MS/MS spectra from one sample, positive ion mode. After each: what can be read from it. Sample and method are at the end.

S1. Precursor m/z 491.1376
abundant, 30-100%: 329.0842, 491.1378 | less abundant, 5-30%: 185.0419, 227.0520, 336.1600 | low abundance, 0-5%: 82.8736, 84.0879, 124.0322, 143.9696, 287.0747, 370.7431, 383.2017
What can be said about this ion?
Ion C18H28NaO14+, likely [M+Na]+ of C18H28O14; structure open. Observed at 3.7 min.
Assigned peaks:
491.1378 C18H28NaO14+ precursor
329.0842 C12H18NaO9+ (C6H10O5 lost)
287.0747 C10H16NaO8+
227.0520 C8H12NaO6+
185.0419 C6H10NaO5+

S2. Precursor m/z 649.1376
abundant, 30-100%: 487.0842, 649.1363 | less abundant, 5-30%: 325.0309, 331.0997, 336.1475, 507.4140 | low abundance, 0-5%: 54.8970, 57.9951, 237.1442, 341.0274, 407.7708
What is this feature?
Tentatively Quercetin 7,4'-diglucoside, O=c1c(O)c(-c2ccc(OC3OC(CO)C(O)C(O)C3O)c(O)c2)oc2cc(OC3OC(CO)C(O)C(O)C3O)cc(O)c12 or a related isomer (C27H30O17, [M+Na]+). Likely class: Flavonoids. Observed at 3.8 min.
Chance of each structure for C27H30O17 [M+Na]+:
q-Gal-glu, O=c1c(OC2OC(CO)C(O)C(O)C2O)c(-c2ccc(O)c(O)c2)oc2cc(OC3OC(CO)C(O)C(O)C3O)cc(O)c12: 11%
Quercetin 7,4'-diglucoside, O=c1c(O)c(-c2ccc(OC3OC(CO)C(O)C(O)C3O)c(O)c2)oc2cc(OC3OC(CO)C(O)C(O)C3O)cc(O)c12: 6%
Quercetin-3,4'-O-di-beta-glucoside, O=c1c(OC2OC(CO)C(O)C(O)C2O)c(-c2ccc(OC3OC(CO)C(O)C(O)C3O)c(O)c2)oc2cc(O)cc(O)c12: 5%
O=c1cc(-c2ccc(O)c(O)c2)oc2c(OC3OC(CO)C(O)C(O)C3O)c(OC3OC(CO)C(O)C(O)C3O)cc(O)c12: 4%
O=c1c(O)c(-c2ccc(OC3OC(CO)C(O)C(O)C3O)c(O)c2)oc2cc(O)cc(OC3OC(CO)C(O)C(O)C3O)c12: 3%
not listed: 71%
Assigned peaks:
649.1363 C27H30NaO17+ precursor
487.0842 C21H20NaO12+ (C6H10O5 lost)
341.0274 C15H10NaO8+
331.0997 C12H20NaO9+

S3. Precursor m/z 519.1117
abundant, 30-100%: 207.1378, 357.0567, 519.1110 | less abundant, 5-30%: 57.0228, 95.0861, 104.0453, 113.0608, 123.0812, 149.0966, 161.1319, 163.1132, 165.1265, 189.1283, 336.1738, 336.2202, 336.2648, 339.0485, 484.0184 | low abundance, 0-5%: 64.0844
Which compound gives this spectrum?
Tentative composition C22H24NaO13+. Observed at 3.8 min.
Assigned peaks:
519.1110 C22H24NaO13+ precursor
339.0485 C16H12NaO7+ (C6H12O6 lost)
207.1378 C13H19O2+
189.1283 C13H17O+
161.1319 C12H17+
149.0966 C10H13O+
123.0812 C8H11O+
113.0608 C6H9O2+
95.0861 C7H11+

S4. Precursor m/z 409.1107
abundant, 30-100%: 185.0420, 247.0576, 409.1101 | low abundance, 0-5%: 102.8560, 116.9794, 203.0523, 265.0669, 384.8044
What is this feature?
Tentatively Sinapic acid O-glucoside, COc1cc(C=CC(=O)O)cc(OC)c1OC1OC(CO)C(O)C(O)C1O or a related isomer (C17H22O10, [M+Na]+). Observed at 3.9 min.
Assigned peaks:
409.1101 C17H22NaO10+ precursor
247.0576 C11H12NaO5+ (C6H10O5 lost)
185.0420 C6H10NaO5+

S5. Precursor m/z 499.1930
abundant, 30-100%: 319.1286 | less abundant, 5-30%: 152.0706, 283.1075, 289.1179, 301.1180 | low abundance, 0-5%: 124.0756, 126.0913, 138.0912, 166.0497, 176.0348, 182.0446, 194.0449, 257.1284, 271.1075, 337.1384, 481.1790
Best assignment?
Ion C22H31N2O11+, likely [M+H]+ of C22H30N2O11; structure open. Observed at 3.9 min.
Assigned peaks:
319.1286 C16H19N2O5+ (C6H12O6 lost)
301.1180 C16H17N2O4+ (C6H14O7 lost)
289.1179 C15H17N2O4+
271.1075 C15H15N2O3+
166.0497 C8H8NO3+
152.0706 C8H10NO2+
126.0913 C7H12NO+

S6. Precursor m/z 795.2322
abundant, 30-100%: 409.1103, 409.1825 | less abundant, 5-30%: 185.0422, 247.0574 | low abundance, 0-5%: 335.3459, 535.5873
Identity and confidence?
Tentative composition C34H44NaO20+. Observed at 3.9 min.
Assigned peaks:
409.1825 C19H30NaO8+
409.1103 C17H22NaO10+
247.0574 C11H12NaO5+
185.0422 C6H10NaO5+

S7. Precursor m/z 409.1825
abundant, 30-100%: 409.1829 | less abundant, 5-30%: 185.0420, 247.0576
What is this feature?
Tentative composition C19H30NaO8+. Observed at 3.9 min.
Assigned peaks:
409.1829 C19H30NaO8+ precursor
247.0576 C11H12NaO5+ (C8H18O3 lost)
185.0420 C6H10NaO5+

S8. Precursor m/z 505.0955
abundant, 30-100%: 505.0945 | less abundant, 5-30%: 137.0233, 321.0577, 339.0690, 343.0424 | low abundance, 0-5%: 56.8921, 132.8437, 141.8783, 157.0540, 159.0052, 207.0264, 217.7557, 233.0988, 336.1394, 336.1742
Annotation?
Tentatively O=C(O)Cc1c(O)cc(OC2OC(CO)C(O)C(O)C2O)cc1OC(=O)c1ccc(O)c(O)c1 or a related isomer (C21H22O13, [M+Na]+). Observed at 4.0 min.
Chance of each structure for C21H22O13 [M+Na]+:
O=C(Cc1c(O)cc(O)cc1OC(=O)c1ccc(O)c(O)c1)OC1OC(CO)C(O)C(O)C1O: 7%
O=C(O)Cc1c(O)cc(OC2OC(CO)C(O)C(O)C2O)cc1OC(=O)c1ccc(O)c(O)c1: 4%
not listed: 89%
Assigned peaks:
505.0945 C21H22NaO13+ precursor
343.0424 C15H12NaO8+ (C6H10O5 lost)
339.0690 C13H16NaO9+ (C8H6O4 lost)
321.0577 C13H14NaO8+ (C8H8O5 lost)
207.0264 C8H8NaO5+
159.0052 C7H4NaO3+
137.0233 C7H5O3+

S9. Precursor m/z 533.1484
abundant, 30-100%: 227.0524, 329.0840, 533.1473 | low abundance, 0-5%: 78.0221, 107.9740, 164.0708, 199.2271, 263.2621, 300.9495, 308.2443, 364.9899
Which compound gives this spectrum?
Tentative composition C20H30NaO15+. Likely class: Carboxylic acids and derivatives. Observed at 4.0 min.
Chance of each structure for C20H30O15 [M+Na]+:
CC(=O)OCC1OC(OC2(COC(C)=O)OC(CO)C(O)C2O)C(OC(C)=O)C(O)C1OC(C)=O: 7%
CC(=O)OCC1OC(OC2(COC(C)=O)OC(CO)C(O)C2O)C(OC(C)=O)C(OC(C)=O)C1O: 4%
not listed: 89%
Assigned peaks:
533.1473 C20H30NaO15+ precursor
329.0840 C12H18NaO9+
227.0524 C8H12NaO6+

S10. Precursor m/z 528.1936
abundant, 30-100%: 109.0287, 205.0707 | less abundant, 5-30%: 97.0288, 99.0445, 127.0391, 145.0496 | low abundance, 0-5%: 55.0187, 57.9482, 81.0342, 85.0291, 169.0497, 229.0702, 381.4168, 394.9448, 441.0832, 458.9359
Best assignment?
Tentatively CC(=O)OCC1OC(OC2(COC(C)=O)OC(CO)C(O)C2O)C(OC(C)=O)C(OC(C)=O)C1O or a related isomer (C20H30O15, [M+NH4]+). Likely class: Carboxylic acids and derivatives. Observed at 4.0 min.
Chance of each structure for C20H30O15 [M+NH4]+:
CC(=O)OCC1OC(OC2(COC(C)=O)OC(CO)C(O)C2O)C(OC(C)=O)C(OC(C)=O)C1O: 22%
CC(=O)OC1C(OC2(CO)OC(CO)C(OC(C)=O)C2OC(C)=O)OC(CO)C(O)C1OC(C)=O: 5%
CC(=O)OCC1OC(OC2OC(COC(C)=O)C(OC(C)=O)C(OC(C)=O)C2O)C(O)C(O)C1O: 4%
not listed: 69%
Assigned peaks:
205.0707 C8H13O6+
169.0497 C8H9O4+
145.0496 C6H9O4+
127.0391 C6H7O3+
109.0287 C6H5O2+
99.0445 C5H7O2+
97.0288 C5H5O2+

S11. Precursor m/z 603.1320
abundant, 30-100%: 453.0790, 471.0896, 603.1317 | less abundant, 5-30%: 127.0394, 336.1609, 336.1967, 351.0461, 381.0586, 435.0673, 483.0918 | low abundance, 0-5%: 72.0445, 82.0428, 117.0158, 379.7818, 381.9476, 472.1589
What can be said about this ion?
Tentatively O=c1cc(-c2ccc(O)c(O)c2)oc2cc(O)c(C3OC(CO)C(O)C(O)C3OC3OCC(O)C(O)C3O)c(O)c12 or a related isomer (C26H28O15, [M+Na]+). Likely class: Flavonoids. Observed at 4.0 min.
Assigned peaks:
603.1317 C26H28NaO15+ precursor
471.0896 C21H20NaO11+ (C5H8O4 lost)
453.0790 C21H18NaO10+ (C5H10O5 lost)
381.0586 C18H14NaO8+
127.0394 C6H7O3+
117.0158 C2H6NaO4+

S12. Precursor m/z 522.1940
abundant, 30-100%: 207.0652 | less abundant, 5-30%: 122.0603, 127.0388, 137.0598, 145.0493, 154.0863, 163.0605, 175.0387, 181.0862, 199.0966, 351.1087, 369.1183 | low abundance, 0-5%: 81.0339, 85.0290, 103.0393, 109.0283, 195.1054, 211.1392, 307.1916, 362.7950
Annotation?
Tentative composition C23H33NNaO11+. This ion alone may not settle the call. Observed at 4.0 min.
Assigned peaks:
369.1183 C17H21O9+ (C6H12NNaO2 lost)
351.1087 C17H19O8+ (C6H14NNaO3 lost)
207.0652 C11H11O4+
199.0966 C10H15O4+
181.0862 C10H13O3+
175.0387 C10H7O3+
163.0605 C6H11O5+
154.0863 C8H12NO2+
145.0493 C6H9O4+
137.0598 C8H9O2+
127.0388 C6H7O3+
122.0603 C7H8NO+
103.0393 C4H7O3+
85.0290 C4H5O2+

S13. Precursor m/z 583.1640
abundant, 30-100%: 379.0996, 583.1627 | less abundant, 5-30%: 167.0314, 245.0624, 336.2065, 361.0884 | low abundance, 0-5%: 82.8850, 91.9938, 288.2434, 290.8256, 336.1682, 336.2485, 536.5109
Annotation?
Tentatively COc1cc(C=CC(=O)OC2C(O)C(CO)OC2(CO)OC2OC(COC(C)=O)C(O)C(O)C2O)ccc1O or a related isomer (C24H32O15, [M+Na]+). Likely class: Cinnamic acids and derivatives. Observed at 4.1 min.
Chance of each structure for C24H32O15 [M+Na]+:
COc1cc(C=CC(=O)OC2C(O)C(CO)OC2(CO)OC2OC(COC(C)=O)C(O)C(O)C2O)ccc1O: 18%
COc1cc(C=CC(=O)OCC2OC(CO)(OC3OC(COC(C)=O)C(O)C(O)C3O)C(O)C2O)ccc1O: 9%
COc1cc(C=CC(=O)OC2C(O)C(CO)OC2(CO)OC2OC(CO)C(O)C(O)C2OC(C)=O)ccc1O (in silico): 6%
not listed: 67%
Assigned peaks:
583.1627 C24H32NaO15+ precursor
379.0996 C16H20NaO9+
167.0314 C6H8NaO4+

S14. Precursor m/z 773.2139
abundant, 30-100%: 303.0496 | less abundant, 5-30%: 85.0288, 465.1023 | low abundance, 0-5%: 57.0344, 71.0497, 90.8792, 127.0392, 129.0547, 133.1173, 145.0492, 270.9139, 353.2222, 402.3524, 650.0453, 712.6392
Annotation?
Ion C33H41O21+, likely [M+H]+ of C33H40O21; structure open. Likely class: Flavonoids. Observed at 4.1 min.
Chance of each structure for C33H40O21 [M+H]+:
CC1OC(OC2C(Oc3c(-c4ccc(O)c(O)c4)oc4cc(OC5OC(CO)C(O)C(O)C5O)cc(O)c4c3=O)OC(CO)C(O)C2O)C(O)C(O)C1O: 8%
CC1OC(OCC2OC(Oc3c(-c4ccc(O)cc4)oc4cc(O)c(OC5OC(CO)C(O)C(O)C5O)c(O)c4c3=O)C(O)C(O)C2O)C(O)C(O)C1O: 4%
CC1OC(OCC2OC(Oc3cc(O)c4c(=O)c(OC5OC(CO)C(O)C(O)C5O)c(-c5ccc(O)c(O)c5)oc4c3)C(O)C(O)C2O)C(O)C(O)C1O: 3%
not listed: 85%
Assigned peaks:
465.1023 C21H21O12+
303.0496 C15H11O7+
85.0288 C4H5O2+

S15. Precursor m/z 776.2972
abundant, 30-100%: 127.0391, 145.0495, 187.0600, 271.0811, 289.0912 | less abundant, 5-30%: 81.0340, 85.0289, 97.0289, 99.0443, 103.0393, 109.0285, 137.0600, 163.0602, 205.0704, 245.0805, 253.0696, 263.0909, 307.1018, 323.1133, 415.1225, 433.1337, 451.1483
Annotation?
Ion C34H50NO19+, likely [M+NH4]+ of C34H46O19; structure open. Observed at 4.1 min.
Assigned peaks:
433.1337 C18H25O12+
323.1133 C16H19O7+
307.1018 C12H19O9+
289.0912 C12H17O8+
271.0811 C12H15O7+
263.0909 C14H15O5+
245.0805 C14H13O4+
205.0704 C8H13O6+
187.0600 C8H11O5+
163.0602 C6H11O5+
145.0495 C6H9O4+
137.0600 C8H9O2+
127.0391 C6H7O3+
109.0285 C6H5O2+
103.0393 C4H7O3+
99.0443 C5H7O2+
97.0289 C5H5O2+
85.0289 C4H5O2+
81.0340 C5H5O+

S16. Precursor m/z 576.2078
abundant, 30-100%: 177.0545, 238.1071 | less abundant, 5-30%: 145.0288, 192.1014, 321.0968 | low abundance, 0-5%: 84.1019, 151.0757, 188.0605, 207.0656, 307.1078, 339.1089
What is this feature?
Ion C28H34NO12+, likely [M+H]+ of C28H33NO12; structure open. Observed at 4.2 min.
Assigned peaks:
339.1089 C16H19O8+
321.0968 C16H17O7+
238.1071 C12H16NO4+
192.1014 C11H14NO2+
177.0545 C10H9O3+
145.0288 C9H5O2+

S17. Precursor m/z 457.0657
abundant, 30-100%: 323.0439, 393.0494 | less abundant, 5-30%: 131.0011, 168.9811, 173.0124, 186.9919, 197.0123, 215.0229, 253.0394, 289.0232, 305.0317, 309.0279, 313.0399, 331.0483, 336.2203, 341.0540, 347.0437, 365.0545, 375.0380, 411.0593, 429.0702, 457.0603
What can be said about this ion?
Reads as metal adduct ion. Observed at 4.3 min.

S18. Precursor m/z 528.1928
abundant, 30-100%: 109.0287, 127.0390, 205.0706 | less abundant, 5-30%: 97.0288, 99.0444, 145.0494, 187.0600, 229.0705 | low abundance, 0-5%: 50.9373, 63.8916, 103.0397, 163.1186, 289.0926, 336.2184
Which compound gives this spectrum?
Tentatively CC(=O)OCC1OC(OC2(COC(C)=O)OC(CO)C(O)C2O)C(OC(C)=O)C(OC(C)=O)C1O or a related isomer (C20H30O15, [M+NH4]+). Likely class: Carboxylic acids and derivatives. Observed at 4.4 min.
Chance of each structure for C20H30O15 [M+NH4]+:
CC(=O)OCC1OC(OC2(COC(C)=O)OC(CO)C(O)C2O)C(OC(C)=O)C(OC(C)=O)C1O: 22%
CC(=O)OC1C(OC2(CO)OC(CO)C(OC(C)=O)C2OC(C)=O)OC(CO)C(O)C1OC(C)=O: 5%
CC(=O)OCC1OC(OC2OC(COC(C)=O)C(OC(C)=O)C(OC(C)=O)C2O)C(O)C(O)C1O: 4%
not listed: 69%
Assigned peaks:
229.0705 C10H13O6+
205.0706 C8H13O6+
187.0600 C8H11O5+
145.0494 C6H9O4+
127.0390 C6H7O3+
109.0287 C6H5O2+
99.0444 C5H7O2+
97.0288 C5H5O2+

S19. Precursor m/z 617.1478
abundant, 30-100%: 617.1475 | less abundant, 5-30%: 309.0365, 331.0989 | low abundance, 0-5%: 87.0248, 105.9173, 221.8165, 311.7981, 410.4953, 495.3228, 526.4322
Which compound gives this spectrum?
The ion is C27H30NaO15+. Observed at 4.4 min.

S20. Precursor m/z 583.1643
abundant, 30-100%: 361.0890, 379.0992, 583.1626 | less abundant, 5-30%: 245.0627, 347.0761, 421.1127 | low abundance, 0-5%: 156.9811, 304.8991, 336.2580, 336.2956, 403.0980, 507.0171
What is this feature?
Tentatively COc1cc(C=CC(=O)OC2C(O)C(CO)OC2(CO)OC2OC(COC(C)=O)C(O)C(O)C2O)ccc1O or a related isomer (C24H32O15, [M+Na]+). Likely class: Cinnamic acids and derivatives. Observed at 4.5 min.
Chance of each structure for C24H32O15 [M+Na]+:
COc1cc(C=CC(=O)OC2C(O)C(CO)OC2(CO)OC2OC(COC(C)=O)C(O)C(O)C2O)ccc1O: 18%
COc1cc(C=CC(=O)OCC2OC(CO)(OC3OC(COC(C)=O)C(O)C(O)C3O)C(O)C2O)ccc1O: 9%
COc1cc(C=CC(=O)OC2C(O)C(CO)OC2(CO)OC2OC(CO)C(O)C(O)C2OC(C)=O)ccc1O (in silico): 6%
not listed: 67%
Assigned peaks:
583.1626 C24H32NaO15+ precursor
421.1127 C20H21O10+ (C4H11NaO5 lost)
379.0992 C16H20NaO9+
361.0890 C16H18NaO8+
347.0761 C17H15O8+
245.0627 C8H14NaO7+

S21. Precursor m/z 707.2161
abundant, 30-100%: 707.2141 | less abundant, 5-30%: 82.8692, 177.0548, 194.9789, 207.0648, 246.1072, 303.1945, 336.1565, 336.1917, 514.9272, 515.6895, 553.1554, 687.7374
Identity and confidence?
Tentative composition C31H40NaO17+. Observed at 4.5 min.
Assigned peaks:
707.2141 C31H40NaO17+ precursor
553.1554 C25H29O14+ (C6H11NaO3 lost)
336.1565 C18H24O6+•
207.0648 C11H11O4+
177.0548 C10H9O3+

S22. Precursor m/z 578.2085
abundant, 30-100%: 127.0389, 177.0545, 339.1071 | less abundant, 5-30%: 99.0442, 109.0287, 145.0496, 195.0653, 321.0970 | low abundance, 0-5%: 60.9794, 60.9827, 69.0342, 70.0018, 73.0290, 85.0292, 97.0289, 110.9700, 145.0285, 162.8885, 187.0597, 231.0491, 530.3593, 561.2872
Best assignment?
Tentatively COc1cc(C=CC(=O)OCC2OC(CO)(OC3OC(COC(C)=O)C(O)C(O)C3O)C(O)C2O)ccc1O or a related isomer (C24H32O15, [M+NH4]+). Likely class: Cinnamic acids and derivatives. Observed at 4.5 min.
Chance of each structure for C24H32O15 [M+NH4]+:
COc1cc(C=CC(=O)OCC2OC(CO)(OC3OC(COC(C)=O)C(O)C(O)C3O)C(O)C2O)ccc1O: 23%
not listed: 77%
Assigned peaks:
339.1071 C16H19O8+
321.0970 C16H17O7+
195.0653 C10H11O4+
177.0545 C10H9O3+
145.0496 C6H9O4+
127.0389 C6H7O3+
109.0287 C6H5O2+
99.0442 C5H7O2+

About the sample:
Sample origin: Aechmea nudicaulis
Instrument: Orbitrap Fusion
Run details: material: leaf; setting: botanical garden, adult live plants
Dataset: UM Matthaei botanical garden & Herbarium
